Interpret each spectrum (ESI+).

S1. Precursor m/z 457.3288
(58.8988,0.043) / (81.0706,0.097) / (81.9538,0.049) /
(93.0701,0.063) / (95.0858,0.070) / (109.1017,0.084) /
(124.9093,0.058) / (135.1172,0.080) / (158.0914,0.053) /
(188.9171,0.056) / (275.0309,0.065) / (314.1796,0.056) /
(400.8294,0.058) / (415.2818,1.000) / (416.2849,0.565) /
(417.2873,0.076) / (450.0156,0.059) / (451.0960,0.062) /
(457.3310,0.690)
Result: Precursor loses C3H6 to 415.2818. Low-mass fragments fit 135.1172 C10H15+, 109.1017 C8H13+, 95.0858 C7H11+, 93.0701 C7H9+, 81.0706 C6H9+. Observed at 5.4 min.

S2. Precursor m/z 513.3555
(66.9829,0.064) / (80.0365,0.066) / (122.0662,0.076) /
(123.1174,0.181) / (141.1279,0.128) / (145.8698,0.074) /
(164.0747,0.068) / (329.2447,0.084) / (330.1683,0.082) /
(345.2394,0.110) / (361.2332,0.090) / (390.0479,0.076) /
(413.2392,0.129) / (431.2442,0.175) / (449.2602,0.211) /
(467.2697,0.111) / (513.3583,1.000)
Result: The ion is C30H50NaO5+. A better scan would help confirm this. Observed at 5.4 min.

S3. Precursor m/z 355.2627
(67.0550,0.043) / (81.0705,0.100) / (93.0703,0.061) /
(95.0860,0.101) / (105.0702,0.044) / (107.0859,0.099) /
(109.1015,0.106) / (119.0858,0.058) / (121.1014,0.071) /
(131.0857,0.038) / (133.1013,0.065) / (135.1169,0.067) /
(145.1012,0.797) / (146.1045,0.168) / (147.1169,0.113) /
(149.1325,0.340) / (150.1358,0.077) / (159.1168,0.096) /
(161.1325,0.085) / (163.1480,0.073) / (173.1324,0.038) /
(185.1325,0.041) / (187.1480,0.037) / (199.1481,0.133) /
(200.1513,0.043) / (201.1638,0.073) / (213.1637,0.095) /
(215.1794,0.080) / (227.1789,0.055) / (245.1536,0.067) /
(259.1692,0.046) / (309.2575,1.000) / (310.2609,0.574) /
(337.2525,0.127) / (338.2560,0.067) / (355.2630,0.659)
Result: [M+H-2H2O]+ of C24H38O4, probably 12-Ketolithocholic acid, CC(CCC(=O)O)C1CCC2C3CCC4CC(O)CCC4(C)C3CC(=O)C12C. Class: Steroids and steroid derivatives. Observed at 5.4 min.
Peak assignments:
  67.0550 C5H7+
  81.0705 C6H9+
  93.0703 C7H9+
  95.0860 C7H11+
  105.0702 C8H9+
  107.0859 C8H11+
  109.1015 C8H13+
  119.0858 C9H11+
  121.1014 C9H13+
  133.1013 C10H13+
  135.1169 C10H15+
  145.1012 C11H13+
  147.1169 C11H15+
  149.1325 C11H17+
  159.1168 C12H15+
  161.1325 C12H17+
  163.1480 C12H19+
  185.1325 C14H17+
  199.1481 C15H19+
  201.1638 C15H21+
  213.1637 C16H21+
  215.1794 C16H23+
  227.1789 C17H23+
  245.1536 C16H21O2+
  259.1692 C17H23O2+ (loss of C7H12)
  309.2575 C23H33+ (loss of CH2O2)
  337.2525 C24H33O+ (loss of H2O)
  355.2630 precursor
Possible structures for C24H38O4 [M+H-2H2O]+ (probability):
  12-Ketolithocholic acid, CC(CCC(=O)O)C1CCC2C3CCC4CC(O)CCC4(C)C3CC(=O)C12C 0.71
  something else 0.29

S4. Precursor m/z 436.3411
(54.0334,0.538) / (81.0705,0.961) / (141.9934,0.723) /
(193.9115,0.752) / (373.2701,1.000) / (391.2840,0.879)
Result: Best ion formula, uncertain: C26H46NO4+. Observed at 5.4 min.

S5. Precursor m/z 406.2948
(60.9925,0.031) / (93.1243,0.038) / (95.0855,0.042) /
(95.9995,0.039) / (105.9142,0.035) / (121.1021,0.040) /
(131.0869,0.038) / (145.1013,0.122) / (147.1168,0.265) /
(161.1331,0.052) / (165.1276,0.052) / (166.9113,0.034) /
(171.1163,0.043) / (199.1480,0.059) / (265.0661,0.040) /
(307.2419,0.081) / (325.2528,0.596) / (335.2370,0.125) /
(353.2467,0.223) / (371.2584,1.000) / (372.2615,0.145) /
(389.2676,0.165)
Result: [M+NH4]+ of C24H36O4, probably 3,12-Diketocholanic acid, CC(CCC(=O)O)C1CCC2C3CCC4CC(=O)CCC4(C)C3CC(=O)C12C. Class: Steroids and steroid derivatives. Observed at 5.5 min.
Peak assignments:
  95.0855 C7H11+
  121.1021 C9H13+
  145.1013 C11H13+
  147.1168 C11H15+
  161.1331 C12H17+
  165.1276 C11H17O+
  171.1163 C13H15+
  199.1480 C15H19+
  307.2419 C23H31+ (loss of CH9NO4)
  325.2528 C23H33O+ (loss of CH7NO3)
  335.2370 C24H31O+ (loss of H9NO3)
  371.2584 C24H35O3+ (loss of H2O + NH3)
Possible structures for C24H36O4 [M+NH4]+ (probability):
  3,12-Diketocholanic acid, CC(CCC(=O)O)C1CCC2C3CCC4CC(=O)CCC4(C)C3CC(=O)C12C 0.71
  3,7-Diketocholanic acid, CC(CCC(=O)O)C1CCC2C3C(=O)CC4CC(=O)CCC4(C)C3CCC12C 0.05
  something else 0.24

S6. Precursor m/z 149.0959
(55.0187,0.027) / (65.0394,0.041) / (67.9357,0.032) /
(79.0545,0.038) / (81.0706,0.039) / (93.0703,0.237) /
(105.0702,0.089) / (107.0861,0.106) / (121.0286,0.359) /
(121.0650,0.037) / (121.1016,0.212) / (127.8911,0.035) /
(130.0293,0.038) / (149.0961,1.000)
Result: The ion is C10H13O+. May be an in-source fragment. Observed at 5.6 min.
Peak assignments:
  55.0187 C3H3O+ (loss of C7H10)
  65.0394 C5H5+ (loss of C5H8O)
  79.0545 C6H7+ (loss of C4H6O)
  81.0706 C6H9+ (loss of C4H4O)
  93.0703 C7H9+ (loss of C3H4O)
  105.0702 C8H9+ (loss of C2H4O)
  107.0861 C8H11+ (loss of C2H2O)
  121.0650 C8H9O+ (loss of C2H4)
  121.1016 C9H13+ (loss of CO)
  149.0961 precursor

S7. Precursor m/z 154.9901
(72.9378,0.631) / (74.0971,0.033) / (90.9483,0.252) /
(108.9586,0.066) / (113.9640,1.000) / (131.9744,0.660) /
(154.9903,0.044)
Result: Likely inorganic or metal-containing ion. Observed at 5.6 min.

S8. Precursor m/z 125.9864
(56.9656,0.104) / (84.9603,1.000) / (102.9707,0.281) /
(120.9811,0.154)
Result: Likely calcium adduct ion: CaC3H4NO2+. Observed at 5.6 min.

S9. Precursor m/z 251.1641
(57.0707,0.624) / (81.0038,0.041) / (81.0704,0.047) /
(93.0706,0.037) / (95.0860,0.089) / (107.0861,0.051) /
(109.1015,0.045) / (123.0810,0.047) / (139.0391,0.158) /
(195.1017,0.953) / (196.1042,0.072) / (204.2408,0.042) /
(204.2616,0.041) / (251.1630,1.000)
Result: Precursor loses C4H8 to 195.1017. Low-mass fragments fit 139.0391 C7H7O3+, 107.0861 C8H11+, 95.0860 C7H11+. Observed at 5.6 min.

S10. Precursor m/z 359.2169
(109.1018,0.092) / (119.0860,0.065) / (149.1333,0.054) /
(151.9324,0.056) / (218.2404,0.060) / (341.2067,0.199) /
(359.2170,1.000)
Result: Best ion formula, uncertain: C17H31N2O6+. A better scan would help confirm this. Observed at 5.6 min.
Peak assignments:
  109.1018 C8H13+
  119.0860 C9H11+
  149.1333 C11H17+
  341.2067 C17H29N2O5+ (loss of H2O)
  359.2170 precursor
Possible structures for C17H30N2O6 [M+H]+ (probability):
  Bengamide E, COC(C(=O)NC1CCCCNC1=O)C(O)C(O)C(O)C=CC(C)C 0.14
  CCC12CN3CC(CC)(CN(C1)C3C(O)C(O)C(O)C(O)CO)C2=O 0.06
  COC(C(=O)N1CCCCC(N)C1=O)C(O)C(O)C(O)C=CC(C)C 0.03
  something else 0.77

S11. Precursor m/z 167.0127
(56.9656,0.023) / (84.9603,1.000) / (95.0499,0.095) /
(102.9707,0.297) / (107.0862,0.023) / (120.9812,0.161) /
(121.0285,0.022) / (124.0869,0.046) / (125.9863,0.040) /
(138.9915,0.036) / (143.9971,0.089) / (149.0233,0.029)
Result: Likely inorganic or metal-containing ion. Observed at 5.7 min.

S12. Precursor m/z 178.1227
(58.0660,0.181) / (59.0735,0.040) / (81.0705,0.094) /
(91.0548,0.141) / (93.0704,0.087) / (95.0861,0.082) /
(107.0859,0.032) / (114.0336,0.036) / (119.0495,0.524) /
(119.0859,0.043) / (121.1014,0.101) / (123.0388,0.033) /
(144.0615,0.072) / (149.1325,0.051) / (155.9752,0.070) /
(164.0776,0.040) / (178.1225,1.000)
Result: Ion C11H16NO+, likely [M]+ of C11H16NO; structure open. Observed at 5.7 min.
Peak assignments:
  58.0660 C3H8N+
  81.0705 C6H9+ (loss of C5H7NO)
  91.0548 C7H7+ (loss of C4H9NO)
  93.0704 C7H9+ (loss of C4H7NO)
  95.0861 C7H11+ (loss of C4H5NO)
  107.0859 C8H11+ (loss of C3H5NO)
  119.0495 C8H7O+ (loss of C3H9N)
  119.0859 C9H11+ (loss of C2H5NO)
  121.1014 C9H13+ (loss of C2H3NO)
  178.1225 precursor
Possible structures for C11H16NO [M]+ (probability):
  (2-formylphenyl)methyl-trimethylazanium, C[N+](C)(C)Cc1ccccc1C=O 0.35
  trimethyl(phenacyl)azanium, C[N+](C)(C)CC(=O)c1ccccc1 0.14
  (3-formylphenyl)methyl-trimethylazanium, C[N+](C)(C)Cc1cccc(C=O)c1 0.12
  (4-formylphenyl)methyl-trimethylazanium, C[N+](C)(C)Cc1ccc(C=O)cc1 0.10
  something else 0.29

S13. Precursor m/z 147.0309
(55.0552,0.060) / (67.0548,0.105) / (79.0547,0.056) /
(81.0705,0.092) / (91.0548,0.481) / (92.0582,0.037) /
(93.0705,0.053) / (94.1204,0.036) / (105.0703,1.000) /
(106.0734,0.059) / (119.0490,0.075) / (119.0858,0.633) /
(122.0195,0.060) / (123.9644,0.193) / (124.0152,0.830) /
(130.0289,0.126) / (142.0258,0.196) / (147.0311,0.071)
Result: Low-mass fragments fit 67.0548 C5H7+. Observed at 5.7 min.

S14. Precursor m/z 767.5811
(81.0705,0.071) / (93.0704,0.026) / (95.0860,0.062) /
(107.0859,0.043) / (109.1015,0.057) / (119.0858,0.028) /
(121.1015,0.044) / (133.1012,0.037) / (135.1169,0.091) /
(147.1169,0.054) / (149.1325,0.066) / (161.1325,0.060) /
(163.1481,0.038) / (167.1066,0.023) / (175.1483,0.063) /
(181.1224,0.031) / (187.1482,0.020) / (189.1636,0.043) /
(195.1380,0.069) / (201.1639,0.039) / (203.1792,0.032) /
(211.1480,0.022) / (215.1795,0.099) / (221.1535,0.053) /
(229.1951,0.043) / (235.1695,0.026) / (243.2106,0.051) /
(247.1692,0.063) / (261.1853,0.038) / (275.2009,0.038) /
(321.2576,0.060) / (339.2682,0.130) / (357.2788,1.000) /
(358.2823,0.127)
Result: [M+H]+ of C48H78O7; a weak lead is CC(CCC(=O)OC1CCC2(C)C(CCC3C2CC(O)C2(C)C(C(C)CCC(=O)O)CCC32)C1)C1CCC2C3CCC4CC(O)CCC4(C)C3CC(O)C12C or something close to it. Class: Steroids and steroid derivatives. Observed at 5.8 min.
Peak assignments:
  81.0705 C6H9+
  95.0860 C7H11+
  107.0859 C8H11+
  109.1015 C8H13+
  121.1015 C9H13+
  135.1169 C10H15+
  147.1169 C11H15+
  149.1325 C11H17+
  161.1325 C12H17+
  175.1483 C13H19+
  189.1636 C14H21+
  195.1380 C12H19O2+
  215.1795 C16H23+
  221.1535 C14H21O2+
  229.1951 C17H25+
  243.2106 C18H27+
  247.1692 C16H23O2+
  321.2576 C24H33+
  339.2682 C24H35O+
  357.2788 C24H37O2+

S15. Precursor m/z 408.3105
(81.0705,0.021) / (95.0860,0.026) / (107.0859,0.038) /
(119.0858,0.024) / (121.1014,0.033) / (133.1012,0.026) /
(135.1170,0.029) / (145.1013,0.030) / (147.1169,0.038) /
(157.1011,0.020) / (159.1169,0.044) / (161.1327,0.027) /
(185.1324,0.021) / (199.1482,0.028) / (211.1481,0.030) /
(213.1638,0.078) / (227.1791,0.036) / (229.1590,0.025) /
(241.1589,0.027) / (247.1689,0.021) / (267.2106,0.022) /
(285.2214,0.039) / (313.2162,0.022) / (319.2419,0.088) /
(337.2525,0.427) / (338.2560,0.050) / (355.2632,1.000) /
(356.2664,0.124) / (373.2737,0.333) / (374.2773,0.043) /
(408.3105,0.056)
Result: [M+NH4]+ of C24H38O4; a weak lead is 7alpha-hydroxy-3-oxo-5beta-cholan-24-oate, CC(CCC(=O)O)C1CCC2C3C(O)CC4CC(=O)CCC4(C)C3CCC12C or something close to it. Class: Steroids and steroid derivatives. Observed at 5.8 min.
Peak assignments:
  159.1169 C12H15+
  213.1638 C16H21+
  319.2419 C24H31+ (loss of H11NO4)
  337.2525 C24H33O+ (loss of H9NO3)
  355.2632 C24H35O2+ (loss of 2 H2O + NH3)
  373.2737 C24H37O3+ (loss of H2O + NH3)
  408.3105 precursor
Possible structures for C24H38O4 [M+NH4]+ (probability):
  Apocholic acid, CC(CCC(=O)O)C1CCC2=C3CCC4CC(O)CCC4(C)C3CC(O)C21C 0.30
  7alpha-hydroxy-3-oxo-5beta-cholan-24-oate, CC(CCC(=O)O)C1CCC2C3C(O)CC4CC(=O)CCC4(C)C3CCC12C 0.12
  something else 0.58

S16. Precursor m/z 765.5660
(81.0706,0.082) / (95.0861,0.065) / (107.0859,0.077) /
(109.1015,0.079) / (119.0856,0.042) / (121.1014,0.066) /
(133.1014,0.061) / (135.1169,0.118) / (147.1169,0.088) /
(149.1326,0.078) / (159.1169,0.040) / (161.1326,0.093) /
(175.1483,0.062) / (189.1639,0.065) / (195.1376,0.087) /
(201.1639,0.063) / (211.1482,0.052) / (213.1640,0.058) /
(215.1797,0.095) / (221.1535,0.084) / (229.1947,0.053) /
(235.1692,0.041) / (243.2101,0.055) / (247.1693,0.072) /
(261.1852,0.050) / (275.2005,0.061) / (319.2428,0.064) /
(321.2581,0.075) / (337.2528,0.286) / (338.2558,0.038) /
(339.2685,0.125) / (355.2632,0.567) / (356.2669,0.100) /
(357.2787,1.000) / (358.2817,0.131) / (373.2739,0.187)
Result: [M+H]+ of C48H76O7; a weak lead is CC(CCC(=O)OC1CCC2(C)C(C1)CC(O)C1C2CCC2(C)C(C(C)CCC(=O)O)CCC12)C1CCC2C3C(=O)CC4CC(O)CCC4(C)C3CCC12C or something close to it. Class: Steroids and steroid derivatives. A better scan would help confirm this. Observed at 5.8 min.
Peak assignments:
  81.0706 C6H9+
  95.0861 C7H11+
  107.0859 C8H11+
  109.1015 C8H13+
  119.0856 C9H11+
  121.1014 C9H13+
  133.1014 C10H13+
  135.1169 C10H15+
  147.1169 C11H15+
  149.1326 C11H17+
  159.1169 C12H15+
  161.1326 C12H17+
  175.1483 C13H19+
  189.1639 C14H21+
  195.1376 C12H19O2+
  201.1639 C15H21+
  211.1482 C16H19+
  213.1640 C16H21+
  215.1797 C16H23+
  221.1535 C14H21O2+
  229.1947 C17H25+
  235.1692 C15H23O2+
  247.1693 C16H23O2+
  261.1852 C17H25O2+
  275.2005 C18H27O2+
  319.2428 C24H31+
  321.2581 C24H33+
  337.2528 C24H33O+
  339.2685 C24H35O+
  355.2632 C24H35O2+
  357.2787 C24H37O2+
  373.2739 C24H37O3+
Possible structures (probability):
  CC(CCC(=O)OC1CCC2(C)C(C1)CC(O)C1C2CCC2(C)C(C(C)CCC(=O)O)CCC12)C1CCC2C3C(=O)CC4CC(O)CCC4(C)C3CCC12C as [M+H]+ 0.22
  CC(CCC(=O)O)C1CCC2C3C(O)CC4CC(OC(=O)CCC(C)C5CCC6C7C(O)CC8CC(O)CCC8(C)C7CC(O)C56C)CCC4(C)C3CCC12C as [M+H-H2O]+ 0.07
  CC(CCC(=O)OC1CCC2(C)C(CCC3C2CC(O)C2(C)C(C(C)CCC(=O)O)CCC32)C1)C1CCC2C3CCC4CC(O)CCC4(C)C3CC(=O)C12C as [M+H]+ 0.04
  something else 0.67

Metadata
Species: Rattus norvegicus
MS platform: Q Exactive
Study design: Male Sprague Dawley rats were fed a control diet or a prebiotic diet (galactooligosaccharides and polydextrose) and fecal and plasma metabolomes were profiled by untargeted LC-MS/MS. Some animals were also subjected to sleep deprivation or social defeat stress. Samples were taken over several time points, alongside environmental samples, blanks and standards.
Strain: Sprague Dawley
Extract: methanol-water methanol-water (1:1)
Sleep: ad libitum
Material: feces
Time: time point 3
Treatment: control diet
Latitude and longitude as deposited: 42.06 N, 87.67 W
Method: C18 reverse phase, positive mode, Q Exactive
Title: ONR Primary - Stool and Plasma
